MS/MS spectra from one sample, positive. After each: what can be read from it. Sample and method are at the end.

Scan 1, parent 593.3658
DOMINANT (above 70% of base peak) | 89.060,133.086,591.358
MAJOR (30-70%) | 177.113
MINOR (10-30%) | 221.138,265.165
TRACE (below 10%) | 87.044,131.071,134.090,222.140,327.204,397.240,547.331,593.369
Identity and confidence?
Small ions: 89.060 C4H9O2+, 87.044 C4H7O2+. Elutes at 182 s.

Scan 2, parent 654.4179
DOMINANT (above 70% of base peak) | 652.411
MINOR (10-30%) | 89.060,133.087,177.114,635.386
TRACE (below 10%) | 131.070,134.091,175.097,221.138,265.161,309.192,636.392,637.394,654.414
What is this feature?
Likely HO-PEG14-OH, OCCOCCOCCOCCOCCOCCOCCOCCOCCOCCOCCOCCOCCOCCO (C28H58O15, [M+NH4]+). What was isolated is the M+2 isotope of that ion. Elutes at 186 s.

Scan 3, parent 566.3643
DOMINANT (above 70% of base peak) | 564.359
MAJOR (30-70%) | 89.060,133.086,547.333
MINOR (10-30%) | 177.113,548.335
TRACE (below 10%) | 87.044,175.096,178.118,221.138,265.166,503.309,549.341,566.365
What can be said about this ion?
Small ions: 89.060 C4H9O2+. Elutes at 178 s.

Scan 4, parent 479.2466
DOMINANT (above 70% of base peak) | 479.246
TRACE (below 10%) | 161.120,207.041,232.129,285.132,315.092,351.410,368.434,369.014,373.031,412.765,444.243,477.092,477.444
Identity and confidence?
Tentative composition C20H40NaO11+. This ion alone may not settle the call. Elutes at 185 s.

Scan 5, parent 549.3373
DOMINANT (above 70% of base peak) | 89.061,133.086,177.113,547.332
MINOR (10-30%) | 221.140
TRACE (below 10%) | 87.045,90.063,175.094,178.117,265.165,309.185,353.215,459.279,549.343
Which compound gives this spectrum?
Small ions: 87.045 C4H7O2+. Elutes at 179 s.

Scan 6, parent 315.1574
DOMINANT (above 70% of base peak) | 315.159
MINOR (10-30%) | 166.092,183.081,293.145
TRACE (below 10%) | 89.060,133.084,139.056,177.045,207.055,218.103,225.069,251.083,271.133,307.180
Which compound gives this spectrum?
Tentative composition C19H23O4+. This scan alone may not settle the call. Elutes at 183 s.

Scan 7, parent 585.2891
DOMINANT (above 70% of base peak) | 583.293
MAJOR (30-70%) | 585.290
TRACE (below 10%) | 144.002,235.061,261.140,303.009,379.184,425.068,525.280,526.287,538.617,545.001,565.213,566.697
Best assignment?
Tentative composition C24H50KO13+. This scan alone may not settle the call. Elutes at 178 s.

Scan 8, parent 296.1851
DOMINANT (above 70% of base peak) | 89.060,133.085
MINOR (10-30%) | 80.056,90.062,124.083,146.092,265.164
TRACE (below 10%) | 111.073,120.081 [C8H10N+],131.070 [C6H11O3+],155.094,179.117,203.109,221.138
Annotation?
Tentative composition C16H26NO4+. This scan alone may not settle the call. Elutes at 182 s.

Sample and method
Organism: Homo sapiens
Instrument: maXis
Preparation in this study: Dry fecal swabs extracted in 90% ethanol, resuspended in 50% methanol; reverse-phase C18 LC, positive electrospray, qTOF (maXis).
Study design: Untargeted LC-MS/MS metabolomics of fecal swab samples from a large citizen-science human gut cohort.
Clinical group: healthy
Extract: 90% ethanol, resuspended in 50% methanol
Material: feces
Dataset: AmericanGut3K dataset
